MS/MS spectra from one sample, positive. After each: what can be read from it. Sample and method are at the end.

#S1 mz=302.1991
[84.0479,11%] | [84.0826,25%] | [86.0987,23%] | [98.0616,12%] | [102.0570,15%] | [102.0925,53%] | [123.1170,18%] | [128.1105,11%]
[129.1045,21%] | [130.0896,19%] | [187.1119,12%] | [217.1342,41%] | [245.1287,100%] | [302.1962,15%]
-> Small ions: 129.1045 C6H13N2O+, 102.0570 C4H8NO2+, 84.0826 C5H10N+. Formula candidates: C15H28NO5+ (62% of fragment height). tR 3.1 min.

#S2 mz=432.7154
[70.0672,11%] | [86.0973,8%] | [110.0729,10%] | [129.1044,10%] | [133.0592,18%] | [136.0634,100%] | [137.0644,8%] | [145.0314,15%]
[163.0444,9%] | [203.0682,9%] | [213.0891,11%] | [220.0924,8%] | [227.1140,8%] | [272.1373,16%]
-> Small ions: 129.1044 C6H13N2O+, 86.0973 C5H12N+, 70.0672 C4H8N+. tR 3.2 min.

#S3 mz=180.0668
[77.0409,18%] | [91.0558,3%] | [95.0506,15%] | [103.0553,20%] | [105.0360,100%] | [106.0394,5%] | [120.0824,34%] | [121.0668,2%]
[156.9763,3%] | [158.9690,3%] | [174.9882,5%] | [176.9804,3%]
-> [M+H]+ of C9H9NO3, probably Hippuric acid, O=C(O)CNC(=O)c1ccccc1. Some main peaks are unassigned, so the spectrum may be mixed. tR 3.2 min.

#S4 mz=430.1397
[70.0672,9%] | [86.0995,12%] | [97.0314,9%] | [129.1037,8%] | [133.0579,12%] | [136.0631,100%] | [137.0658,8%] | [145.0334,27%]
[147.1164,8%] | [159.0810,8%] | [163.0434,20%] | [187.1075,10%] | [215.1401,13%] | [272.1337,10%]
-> Small ions: 70.0672 C4H8N+. tR 3.2 min.

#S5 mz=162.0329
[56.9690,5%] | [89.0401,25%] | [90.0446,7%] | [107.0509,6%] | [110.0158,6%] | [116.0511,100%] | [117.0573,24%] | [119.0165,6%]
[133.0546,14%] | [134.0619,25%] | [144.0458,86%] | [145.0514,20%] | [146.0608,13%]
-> Small ions: 89.0401 C7H5+. tR 3.3 min.

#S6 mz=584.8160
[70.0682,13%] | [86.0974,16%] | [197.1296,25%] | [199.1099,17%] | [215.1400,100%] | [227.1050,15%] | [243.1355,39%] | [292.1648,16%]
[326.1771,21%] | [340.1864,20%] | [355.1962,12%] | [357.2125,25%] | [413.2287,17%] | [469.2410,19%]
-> Small ions: 86.0974 C5H12N+. tR 3.5 min.

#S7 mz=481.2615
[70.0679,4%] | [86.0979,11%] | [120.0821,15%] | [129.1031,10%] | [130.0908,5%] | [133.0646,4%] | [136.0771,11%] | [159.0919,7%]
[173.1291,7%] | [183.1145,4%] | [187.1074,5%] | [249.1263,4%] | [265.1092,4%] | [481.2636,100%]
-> Small ions: 120.0821 C8H10N+, 86.0979 C5H12N+. tR 3.7 min.

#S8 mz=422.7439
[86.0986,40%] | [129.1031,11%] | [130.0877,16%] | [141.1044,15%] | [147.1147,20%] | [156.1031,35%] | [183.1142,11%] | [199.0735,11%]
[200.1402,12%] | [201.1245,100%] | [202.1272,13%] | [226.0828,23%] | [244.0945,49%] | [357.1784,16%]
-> Small ions: 141.1044 C7H13N2O+, 86.0986 C5H12N+. tR 3.8 min.

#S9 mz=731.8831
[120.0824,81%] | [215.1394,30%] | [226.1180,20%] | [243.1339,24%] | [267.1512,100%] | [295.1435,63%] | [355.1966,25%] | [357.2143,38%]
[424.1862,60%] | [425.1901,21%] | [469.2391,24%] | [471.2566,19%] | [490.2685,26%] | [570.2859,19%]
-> Small ions: 120.0824 C8H10N+. tR 4.2 min.

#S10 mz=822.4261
[201.1254,19%] = C9H17N2O3+ | [229.1191,25%] = C10H17N2O4+ | [233.1652,9%] | [261.1620,16%] = C15H21N2O2+ | [344.1461,100%] | [345.1495,16%] | [376.1864,10%] | [429.2367,20%]
[457.2299,50%] | [458.2347,9%] | [491.2187,9%] | [604.2991,25%] | [605.3060,10%] | [717.3841,15%] = C35H53N6O10+ loss of C3H7NO3
-> C38H60N7O13+; most likely C38H59N7O13 as [M+H]+. No structure assigned. (p = 0.78). tR 4.6 min.

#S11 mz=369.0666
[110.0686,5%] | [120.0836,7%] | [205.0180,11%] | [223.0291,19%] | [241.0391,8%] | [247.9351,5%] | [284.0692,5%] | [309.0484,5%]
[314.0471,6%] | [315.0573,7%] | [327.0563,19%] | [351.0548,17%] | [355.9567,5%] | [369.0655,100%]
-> Precursor loses C2H2O to 327.0563, C2H4O2 to 309.0484. tR 4.6 min.

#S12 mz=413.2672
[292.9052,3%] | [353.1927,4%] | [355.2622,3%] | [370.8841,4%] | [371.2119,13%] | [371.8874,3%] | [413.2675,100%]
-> Ion formula probably C24H38NaO4+. A better scan would help confirm this. tR 5.1 min.

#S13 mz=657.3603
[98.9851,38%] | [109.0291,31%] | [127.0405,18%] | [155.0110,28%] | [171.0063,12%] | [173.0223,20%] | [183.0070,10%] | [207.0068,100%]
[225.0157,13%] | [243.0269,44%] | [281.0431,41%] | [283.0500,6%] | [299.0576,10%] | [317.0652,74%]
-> Formula candidates: C37H54O8P+ (92% of fragment height). tR 7.4 min.

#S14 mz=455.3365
[115.0381,23%] = C3H8NaO3+ | [147.1163,4%] | [161.1305,5%] | [173.1334,3%] = C13H17+ | [175.1474,3%] | [185.1314,4%] | [199.1434,3%] | [231.1687,3%]
[369.2497,5%] | [370.2615,4%] | [387.2621,15%] | [405.2787,4%] | [406.2715,5%] | [455.3360,100%] = C24H48NaO6+ (precursor)
-> C24H48NaO6+; most likely C24H48O6 as [M+Na]+. No structure assigned. A better scan would help confirm this. (p = 0.93). tR 7.5 min.

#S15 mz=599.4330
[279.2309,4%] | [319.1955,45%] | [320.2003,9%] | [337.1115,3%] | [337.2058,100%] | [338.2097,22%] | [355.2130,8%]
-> Formula candidates: C37H59O6+ (88% of fragment height). tR 8.4 min.

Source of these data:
Sample origin: Mus musculus
Instrument: maXis
Preparation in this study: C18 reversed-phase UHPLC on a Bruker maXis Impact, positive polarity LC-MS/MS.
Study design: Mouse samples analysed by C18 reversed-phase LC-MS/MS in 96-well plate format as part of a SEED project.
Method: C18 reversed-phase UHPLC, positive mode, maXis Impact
Dataset: SEED - select analysis files
